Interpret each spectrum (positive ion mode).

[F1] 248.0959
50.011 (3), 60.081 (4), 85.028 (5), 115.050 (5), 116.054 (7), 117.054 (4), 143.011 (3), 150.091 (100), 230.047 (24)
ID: Low-mass fragments fit 85.028 C4H5O2+. tR 155 s.

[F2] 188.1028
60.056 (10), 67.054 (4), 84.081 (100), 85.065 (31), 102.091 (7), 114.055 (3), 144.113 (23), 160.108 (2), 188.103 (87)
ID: Likely formula C7H13N3O3 ([M+H]+, ion C7H14N3O3+). (p = 0.85). tR 155 s.
Peaks:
188.103 C7H14N3O3+ precursor
144.113 C6H14N3O+
102.091 C5H12NO+
85.065 C5H9O+
84.081 C5H10N+
67.054 C5H7+
Structure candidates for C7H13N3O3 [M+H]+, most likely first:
6-(diaminomethylideneamino)-2-oxohexanoic acid, NC(N)=NCCCCC(=O)C(=O)O: 0.37
5-guanidino-3-methyl-2-oxopentanoic acid, CC(CCNC(=N)N)C(=O)C(=O)O: 0.10
other: 0.53

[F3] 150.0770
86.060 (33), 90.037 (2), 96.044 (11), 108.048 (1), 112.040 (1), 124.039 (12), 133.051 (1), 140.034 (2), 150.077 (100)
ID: Tentative composition C6H8N5+. This scan alone may not settle the call. tR 167 s.

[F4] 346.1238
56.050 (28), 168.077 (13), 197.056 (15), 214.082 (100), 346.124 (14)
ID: [M+H]+ of C13H19N3O8; best candidate, uncertain: 3-(3-amino-3-carboxypropyl)uridine, NC(CCn1c(=O)ccn(C2OC(CO)C(O)C2O)c1=O)C(=O)O. (p = 0.66). tR 167 s.
Peaks:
346.124 C13H20N3O8+ precursor
214.082 C8H12N3O4+
197.056 C8H9N2O4+
168.077 C7H10N3O2+
56.050 C3H6N+
Structure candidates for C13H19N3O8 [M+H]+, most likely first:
3-(3-amino-3-carboxypropyl)uridine, NC(CCn1c(=O)ccn(C2OC(CO)C(O)C2O)c1=O)C(=O)O: 0.66
other: 0.34

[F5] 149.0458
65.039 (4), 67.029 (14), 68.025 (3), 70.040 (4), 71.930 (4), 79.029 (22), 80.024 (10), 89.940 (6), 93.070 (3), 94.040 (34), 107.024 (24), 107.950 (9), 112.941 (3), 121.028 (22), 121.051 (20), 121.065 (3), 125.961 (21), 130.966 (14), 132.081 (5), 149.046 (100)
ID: Tentative composition C5H10NO2S+. What was isolated is the M+1 isotope of that ion. tR 172 s.

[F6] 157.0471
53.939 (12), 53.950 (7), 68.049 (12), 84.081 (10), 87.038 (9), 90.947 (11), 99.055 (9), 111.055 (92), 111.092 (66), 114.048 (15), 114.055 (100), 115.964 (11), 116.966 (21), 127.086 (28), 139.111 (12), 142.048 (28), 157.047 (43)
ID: Low-mass fragments fit 111.055 C5H7N2O+, 99.055 C4H7N2O+. tR 175 s.

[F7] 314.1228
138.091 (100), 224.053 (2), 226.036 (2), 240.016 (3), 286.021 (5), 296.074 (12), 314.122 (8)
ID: Tentative composition C14H20NO7+. (p = 0.65). tR 177 s.
Peaks:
314.122 C14H20NO7+ precursor
138.091 C8H12NO+
Structure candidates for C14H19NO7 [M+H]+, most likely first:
CN(C)c1ccc(OC2OC(C(=O)O)C(O)C(O)C2O)cc1: 0.30
other: 0.70

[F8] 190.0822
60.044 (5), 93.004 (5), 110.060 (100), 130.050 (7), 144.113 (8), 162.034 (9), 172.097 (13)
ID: Ranked ion formulas (unconfirmed): C6H12N3O4+ (score 0.51, explains 56%). If right, neutral C6H11N3O4, [M+H]+. If C6H12N3O4+: assigned ions: 130.050 C5H8NO3+, 60.044 C2H6NO+. tR 179 s.

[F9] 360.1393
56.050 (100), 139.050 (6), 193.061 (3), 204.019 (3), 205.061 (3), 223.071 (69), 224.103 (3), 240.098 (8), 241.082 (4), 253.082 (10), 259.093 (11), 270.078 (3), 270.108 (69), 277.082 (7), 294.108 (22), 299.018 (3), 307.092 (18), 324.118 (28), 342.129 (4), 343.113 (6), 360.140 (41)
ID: Tentatively Cn1cc(C2OC(CO)C(O)C2O)c(=O)n(CCC(N)C(=O)O)c1=O or a related isomer (C14H21N3O8, [M+H]+). (p = 0.52). tR 179 s.
Peaks:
360.140 C14H22N3O8+ precursor
343.113 C14H19N2O8+
324.118 C14H18N3O6+
307.092 C14H15N2O6+
294.108 C13H16N3O5+
277.082 C13H13N2O5+
270.108 C11H16N3O5+
259.093 C10H15N2O6+
253.082 C11H13N2O5+
240.098 C10H14N3O4+
223.071 C10H11N2O4+
139.050 C6H7N2O2+
56.050 C3H6N+
Structure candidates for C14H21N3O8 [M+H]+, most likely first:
Cn1cc(C2OC(CO)C(O)C2O)c(=O)n(CCC(N)C(=O)O)c1=O: 0.18
CC1(c2c[nH]c(=O)n(CCC(N)C(=O)O)c2=O)OC(CO)C(O)C1O: 0.08
CC1(C2OC(CO)C(O)C2O)C=NC(=O)N(CCC(N)C(=O)O)C1=O: 0.07
other: 0.67

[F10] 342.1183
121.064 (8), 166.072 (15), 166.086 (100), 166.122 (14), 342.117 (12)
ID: Tentative composition C15H20NO8+. (p = 0.71). tR 180 s.
Peaks:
342.117 C15H20NO8+ precursor
166.122 C10H16NO+
166.086 C9H12NO2+
121.064 C8H9O+

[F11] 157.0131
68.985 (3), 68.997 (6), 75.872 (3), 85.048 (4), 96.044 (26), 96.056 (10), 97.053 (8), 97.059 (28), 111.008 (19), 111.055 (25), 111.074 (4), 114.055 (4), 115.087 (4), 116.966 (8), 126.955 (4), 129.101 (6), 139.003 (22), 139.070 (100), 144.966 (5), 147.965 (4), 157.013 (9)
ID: Likely formula C6H4O5 ([M+H]+, ion C6H5O5+). Much of the strong signal is not assigned to this ion. tR 187 s.

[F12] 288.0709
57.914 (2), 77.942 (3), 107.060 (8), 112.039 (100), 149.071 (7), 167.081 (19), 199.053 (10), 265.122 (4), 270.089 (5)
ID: Losses from the precursor: C6H8O6 to 112.039. Low-mass fragments fit 167.081 C8H11N2O2+, 112.039 C5H6NO2+, 107.060 C6H7N2+. tR 188 s.

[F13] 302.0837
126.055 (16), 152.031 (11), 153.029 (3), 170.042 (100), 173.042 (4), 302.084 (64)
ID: Likely formula C10H17NO8 ([M+Na]+, ion C10H17NNaO8+). (p = 0.82). tR 188 s.
Peaks:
302.084 C10H17NNaO8+ precursor
170.042 C5H9NNaO4+
152.031 C5H7NNaO3+
126.055 C6H8NO2+
Structure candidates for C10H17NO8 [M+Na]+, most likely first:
CC(=O)NC(COC1OCC(O)C(O)C1O)C(=O)O (in silico): 0.14
other: 0.86

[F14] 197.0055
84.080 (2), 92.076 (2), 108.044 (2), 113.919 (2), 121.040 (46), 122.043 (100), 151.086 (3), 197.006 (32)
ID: Tentative composition C6H6NaO6+. This ion alone may not settle the call. Much of the strong signal is not assigned to this ion. tR 190 s.

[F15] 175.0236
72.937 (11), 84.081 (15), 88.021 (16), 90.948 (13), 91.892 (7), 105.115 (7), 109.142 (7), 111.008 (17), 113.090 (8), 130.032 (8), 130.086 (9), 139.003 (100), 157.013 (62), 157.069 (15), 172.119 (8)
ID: Losses from the precursor: H2O to 157.013, 2 H2O to 139.003, CH2O2 + H2O to 111.008. Low-mass fragments fit 157.013 C6H5O5+, 111.008 C5H3O3+. tR 196 s.

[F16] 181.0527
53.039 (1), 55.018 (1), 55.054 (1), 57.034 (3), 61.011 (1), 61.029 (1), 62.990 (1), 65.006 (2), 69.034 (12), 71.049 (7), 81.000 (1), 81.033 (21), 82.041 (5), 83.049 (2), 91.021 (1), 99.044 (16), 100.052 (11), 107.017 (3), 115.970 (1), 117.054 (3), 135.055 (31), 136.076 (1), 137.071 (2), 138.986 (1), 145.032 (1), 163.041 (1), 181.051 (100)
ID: Low-mass fragments fit 117.054 C5H9O3+, 71.049 C4H7O+, 57.034 C3H5O+. tR 204 s.

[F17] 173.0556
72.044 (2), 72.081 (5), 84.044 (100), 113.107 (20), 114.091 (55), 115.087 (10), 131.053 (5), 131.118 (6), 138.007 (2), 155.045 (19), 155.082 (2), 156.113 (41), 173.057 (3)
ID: Likely formula C6H8N2O4 ([M+H]+, ion C6H9N2O4+). (p = 0.75). tR 214 s.
Peaks:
173.057 C6H9N2O4+ precursor
155.045 C6H7N2O3+
84.044 C4H6NO+
Structure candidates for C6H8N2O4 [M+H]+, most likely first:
hydantoin-5-propionic acid, O=C(O)CCC1NC(=O)NC1=O: 0.27
other: 0.73

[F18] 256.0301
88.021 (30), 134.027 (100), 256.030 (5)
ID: Ranked ion formulas (unconfirmed): C7H14NO5S2+ (score 0.49, explains 82%). tR 215 s.

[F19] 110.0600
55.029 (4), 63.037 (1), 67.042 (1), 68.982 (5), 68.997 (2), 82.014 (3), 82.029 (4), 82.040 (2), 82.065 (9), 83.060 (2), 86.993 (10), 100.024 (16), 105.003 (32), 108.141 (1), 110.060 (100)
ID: The ion is C6H8NO+. This ion alone may not settle the call. tR 216 s.

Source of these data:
Source: Homo sapiens
Method: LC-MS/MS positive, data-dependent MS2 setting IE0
Material: urine
Treatment: smokers
Project: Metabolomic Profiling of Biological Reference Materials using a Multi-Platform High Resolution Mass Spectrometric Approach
Keywords: Metabolomics, Biofluid
